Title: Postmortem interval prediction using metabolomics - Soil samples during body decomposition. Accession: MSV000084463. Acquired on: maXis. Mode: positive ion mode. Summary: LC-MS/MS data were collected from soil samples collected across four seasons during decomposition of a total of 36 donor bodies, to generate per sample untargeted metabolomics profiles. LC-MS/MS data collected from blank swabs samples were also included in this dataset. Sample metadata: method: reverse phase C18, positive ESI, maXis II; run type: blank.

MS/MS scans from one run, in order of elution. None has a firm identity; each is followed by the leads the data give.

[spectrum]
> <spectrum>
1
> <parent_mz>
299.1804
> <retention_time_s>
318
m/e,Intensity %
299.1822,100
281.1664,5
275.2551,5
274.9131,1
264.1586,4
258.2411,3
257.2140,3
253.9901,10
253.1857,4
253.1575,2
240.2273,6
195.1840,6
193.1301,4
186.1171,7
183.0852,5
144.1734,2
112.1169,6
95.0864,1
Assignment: Low-mass fragments fit 144.1734 C9H22N+, 95.0864 C7H11+.

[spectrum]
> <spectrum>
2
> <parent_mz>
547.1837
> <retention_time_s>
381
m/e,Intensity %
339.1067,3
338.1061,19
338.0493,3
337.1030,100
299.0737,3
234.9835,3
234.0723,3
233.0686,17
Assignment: Tentative formulas, best first: C25H31N4O8S+, score 0.11.

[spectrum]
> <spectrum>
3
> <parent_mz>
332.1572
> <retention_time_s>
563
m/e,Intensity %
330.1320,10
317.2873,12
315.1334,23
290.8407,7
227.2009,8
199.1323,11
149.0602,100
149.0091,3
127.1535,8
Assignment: Mass differences fit NH3 to 315.1334. Tentative formulas, best first: C17H22N3O4+, score 0.54; C15H27NO5P+, score 0.24; C15H23N3NaO4+, score 0.09. The first would be C17H21N3O4 as [M+H]+. Under C17H22N3O4+: main product ions: 315.1334 C17H19N2O4+, 199.1323 C11H19O3+, 149.0602 C9H9O2+.
